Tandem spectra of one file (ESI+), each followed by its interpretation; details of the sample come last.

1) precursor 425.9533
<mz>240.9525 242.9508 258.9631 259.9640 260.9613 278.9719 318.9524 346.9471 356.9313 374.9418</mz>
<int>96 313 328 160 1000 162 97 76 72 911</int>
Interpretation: Likely inorganic or metal-containing ion. (p = 0.80). Observed at 1.4 min.

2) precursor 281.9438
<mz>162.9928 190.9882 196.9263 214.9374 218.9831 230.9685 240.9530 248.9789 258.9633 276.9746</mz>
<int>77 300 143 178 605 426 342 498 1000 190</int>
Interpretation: Likely inorganic or metal-containing ion. (p = 0.65). Observed at 1.5 min.

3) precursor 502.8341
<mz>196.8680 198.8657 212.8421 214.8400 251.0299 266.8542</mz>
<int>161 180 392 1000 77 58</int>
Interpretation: Likely inorganic or metal-containing ion. (p = 0.65). Observed at 1.6 min.

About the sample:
Organism: Sorghum bicolor
MS platform: Orbitrap Fusion
Preparation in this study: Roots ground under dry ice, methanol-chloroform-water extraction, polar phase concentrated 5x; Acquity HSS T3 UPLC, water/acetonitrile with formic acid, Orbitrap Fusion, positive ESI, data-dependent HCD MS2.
Material: root
Method: HSS T3 reversed-phase LC, positive ESI, Orbitrap Fusion
Strain: accession PI29
Dataset: Sorghum Root Metabolomics
MassIVE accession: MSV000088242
